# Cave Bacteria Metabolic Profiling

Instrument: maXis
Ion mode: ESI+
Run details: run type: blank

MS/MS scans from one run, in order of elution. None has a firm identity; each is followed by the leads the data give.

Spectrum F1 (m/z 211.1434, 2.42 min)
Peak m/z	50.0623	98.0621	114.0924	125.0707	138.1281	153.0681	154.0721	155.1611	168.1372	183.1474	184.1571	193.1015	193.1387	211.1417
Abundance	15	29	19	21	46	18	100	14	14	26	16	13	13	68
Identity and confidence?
[M+H]+ of C11H18N2O2; a weak lead is Cyclo(proline-leucine), CC(C)CC1NC(=O)C2CCCN2C1=O or something close to it.
Fragment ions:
- 114.0924 C6H12NO+
- 125.0707 C6H9N2O+
- 138.1281 C9H16N+
- 168.1372 C10H18NO+
- 183.1474 C10H19N2O+
Chance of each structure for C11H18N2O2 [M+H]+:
- Cyclo(proline-leucine), CC(C)CC1NC(=O)C2CCCN2C1=O (57%)
- none of these (43%)

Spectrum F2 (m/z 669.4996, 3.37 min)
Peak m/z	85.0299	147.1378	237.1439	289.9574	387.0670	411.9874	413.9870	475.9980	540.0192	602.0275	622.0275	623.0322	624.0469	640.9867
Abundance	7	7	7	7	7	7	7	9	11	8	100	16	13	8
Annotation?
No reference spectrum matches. No formula scored well. Fragments with one fitting formula: 147.1378 C8H19O2+, 85.0299 C4H5O2+.

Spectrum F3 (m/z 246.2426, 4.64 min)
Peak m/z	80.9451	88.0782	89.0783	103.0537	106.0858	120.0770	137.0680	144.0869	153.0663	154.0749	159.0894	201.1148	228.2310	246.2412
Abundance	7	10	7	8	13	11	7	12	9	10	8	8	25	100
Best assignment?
Best ion formula, uncertain: C14H32NO2+.

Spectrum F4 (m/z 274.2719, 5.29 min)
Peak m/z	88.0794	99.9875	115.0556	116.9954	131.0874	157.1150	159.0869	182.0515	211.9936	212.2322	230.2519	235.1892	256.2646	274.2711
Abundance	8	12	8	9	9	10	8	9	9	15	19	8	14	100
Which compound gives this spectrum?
Best ion formula, uncertain: C16H36NO2+. A better scan would help confirm this.

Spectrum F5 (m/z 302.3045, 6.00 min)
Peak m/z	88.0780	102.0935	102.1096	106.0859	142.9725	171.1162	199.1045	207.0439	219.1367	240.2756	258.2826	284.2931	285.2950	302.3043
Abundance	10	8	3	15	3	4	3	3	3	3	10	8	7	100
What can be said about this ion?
Best ion formula, uncertain: C18H40NO2+.

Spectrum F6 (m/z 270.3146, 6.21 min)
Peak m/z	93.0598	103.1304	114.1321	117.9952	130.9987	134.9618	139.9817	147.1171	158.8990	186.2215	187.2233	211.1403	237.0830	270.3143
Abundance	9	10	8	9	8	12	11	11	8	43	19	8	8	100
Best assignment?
Best ion formula, uncertain: C18H40N+.

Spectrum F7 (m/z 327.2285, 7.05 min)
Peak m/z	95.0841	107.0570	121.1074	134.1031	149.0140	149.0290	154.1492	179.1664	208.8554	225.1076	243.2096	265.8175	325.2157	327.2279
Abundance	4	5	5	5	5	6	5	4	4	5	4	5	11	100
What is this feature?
Best ion formula, uncertain: C22H31O2+. A better scan would help confirm this.

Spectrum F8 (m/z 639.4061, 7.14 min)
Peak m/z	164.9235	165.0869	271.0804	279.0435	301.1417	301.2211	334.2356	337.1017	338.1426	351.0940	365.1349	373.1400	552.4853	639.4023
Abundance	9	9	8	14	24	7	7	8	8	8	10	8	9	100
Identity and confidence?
Best ion formula, uncertain: C33H60NaO10+. This ion alone may not settle the call.

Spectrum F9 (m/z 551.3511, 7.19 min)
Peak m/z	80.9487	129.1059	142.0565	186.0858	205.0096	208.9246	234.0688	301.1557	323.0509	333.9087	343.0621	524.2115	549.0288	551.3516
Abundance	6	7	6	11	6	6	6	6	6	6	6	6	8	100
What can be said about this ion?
Best ion formula, uncertain: C29H52NaO8+. This ion alone may not settle the call.

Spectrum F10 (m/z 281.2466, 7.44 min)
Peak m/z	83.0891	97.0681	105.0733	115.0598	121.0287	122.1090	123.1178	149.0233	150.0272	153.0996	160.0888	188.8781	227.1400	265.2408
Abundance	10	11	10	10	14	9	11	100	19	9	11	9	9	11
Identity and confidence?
Best ion formula, uncertain: C18H33O2+. A better scan would help confirm this. Some main peaks are unassigned, so the spectrum may be mixed.

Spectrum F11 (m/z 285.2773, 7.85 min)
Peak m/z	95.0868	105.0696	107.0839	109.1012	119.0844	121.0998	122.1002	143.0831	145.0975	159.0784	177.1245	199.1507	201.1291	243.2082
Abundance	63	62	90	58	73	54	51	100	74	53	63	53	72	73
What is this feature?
Best ion formula, uncertain: C18H37O2+. A better scan would help confirm this.

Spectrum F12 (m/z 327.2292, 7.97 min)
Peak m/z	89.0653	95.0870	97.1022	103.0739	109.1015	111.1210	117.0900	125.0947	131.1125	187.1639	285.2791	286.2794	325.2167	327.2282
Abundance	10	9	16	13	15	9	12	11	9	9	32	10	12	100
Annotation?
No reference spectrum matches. No formula scored well. Fragments with one fitting formula: 97.1022 C7H13+, 95.0870 C7H11+.

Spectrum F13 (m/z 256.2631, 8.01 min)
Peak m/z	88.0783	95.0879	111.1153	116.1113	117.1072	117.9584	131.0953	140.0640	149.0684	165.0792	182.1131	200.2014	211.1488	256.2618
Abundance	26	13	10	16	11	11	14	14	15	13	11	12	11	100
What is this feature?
Best ion formula, uncertain: C16H34NO+. A better scan would help confirm this. Some main peaks are unassigned, so the spectrum may be mixed.

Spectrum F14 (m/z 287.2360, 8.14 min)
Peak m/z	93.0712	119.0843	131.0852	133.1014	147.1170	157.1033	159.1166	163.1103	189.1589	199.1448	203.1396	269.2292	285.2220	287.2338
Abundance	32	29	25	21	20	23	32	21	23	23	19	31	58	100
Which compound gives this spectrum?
The ion is C20H31O+.

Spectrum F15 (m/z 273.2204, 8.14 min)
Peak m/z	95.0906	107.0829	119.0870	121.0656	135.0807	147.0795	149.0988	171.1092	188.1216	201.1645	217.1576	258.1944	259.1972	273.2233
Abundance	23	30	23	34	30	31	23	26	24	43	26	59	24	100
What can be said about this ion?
Best ion formula, uncertain: C19H29O+.
